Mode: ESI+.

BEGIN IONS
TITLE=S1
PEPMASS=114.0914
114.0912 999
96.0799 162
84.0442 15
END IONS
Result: Losses from the precursor: H2O to 96.0799. Likely formula C6H11NO ([M+H]+, ion C6H12NO+). This scan alone may not settle the call. Estimated probability 0.70. Observed at 328 s.

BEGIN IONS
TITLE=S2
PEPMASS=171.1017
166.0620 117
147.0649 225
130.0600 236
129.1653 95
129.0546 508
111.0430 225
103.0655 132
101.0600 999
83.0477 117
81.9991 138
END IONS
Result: Losses from the precursor: C3H6 to 129.0546. Ion formula C9H15O3+; adduct and structure open. This scan alone may not settle the call. Estimated probability 0.98. Observed at 329 s.

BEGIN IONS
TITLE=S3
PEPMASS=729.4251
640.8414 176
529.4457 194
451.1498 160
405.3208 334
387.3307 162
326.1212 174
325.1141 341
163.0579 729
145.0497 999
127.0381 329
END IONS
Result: Losses from the precursor: C12H20O10 to 405.3208. Observed at 335 s.

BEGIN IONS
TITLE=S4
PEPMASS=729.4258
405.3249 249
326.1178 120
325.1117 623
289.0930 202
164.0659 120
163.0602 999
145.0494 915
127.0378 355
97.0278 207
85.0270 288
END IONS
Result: Best ion formula, uncertain: C34H65O16+. Estimated probability 0.54. Observed at 346 s.
Ranked candidates for C34H64O16 [M+H]+: 13% CCCCCCCCCCCCCCCCOC1OC(CO)C(OC2OC(CO)C(OC3OC(CO)C(O)C(O)C3O)C(O)C2O)C(O)C1O; 3% CCCCCCCCCCCCCCCCC(=O)C(O)C(O)C(O)C(O)COC1OC(COC2OC(CO)C(O)C(O)C2O)C(O)C(O)C1O; 3% CCCCCCCCCCCCCCCCOC1C(OCC(O)C(O)C(O)C(O)C=O)OC(COC2OC(CO)C(O)C(O)C2O)C(O)C1O; 81% something else

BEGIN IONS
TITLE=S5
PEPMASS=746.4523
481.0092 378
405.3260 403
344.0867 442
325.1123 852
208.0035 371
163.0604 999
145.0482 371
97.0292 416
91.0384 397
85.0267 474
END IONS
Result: Low-mass fragments fit 97.0292 C5H5O2+, 91.0384 C3H7O3+. Observed at 350 s.

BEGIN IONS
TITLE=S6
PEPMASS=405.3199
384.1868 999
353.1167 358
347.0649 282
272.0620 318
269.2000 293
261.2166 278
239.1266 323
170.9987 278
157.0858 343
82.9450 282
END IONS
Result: Best ion formula, uncertain: C22H45O6+. This scan alone may not settle the call. Some main peaks are unassigned, so the spectrum may be mixed. Observed at 353 s.

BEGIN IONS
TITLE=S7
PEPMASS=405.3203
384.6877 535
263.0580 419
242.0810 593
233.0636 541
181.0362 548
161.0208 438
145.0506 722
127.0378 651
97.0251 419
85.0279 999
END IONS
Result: Fragments: 145.0506 C6H9O4+, 85.0279 C4H5O2+. Best ion formula, uncertain: C22H45O6+. Some main peaks are unassigned, so the spectrum may be mixed. Observed at 359 s.

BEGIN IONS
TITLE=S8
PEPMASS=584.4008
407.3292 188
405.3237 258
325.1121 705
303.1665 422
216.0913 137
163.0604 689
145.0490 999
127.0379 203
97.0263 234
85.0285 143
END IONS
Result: Best ion formula, uncertain: C28H58NO11+. Estimated probability 0.57. Observed at 360 s.

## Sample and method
Source given for the study: Homo sapiens
MS platform: maXis
Run details: method: UPLC-Q-TOF maXis positive mode; material: personal beauty product
Data set: Personal Beauty products used during T0 and T7-T9
Accession: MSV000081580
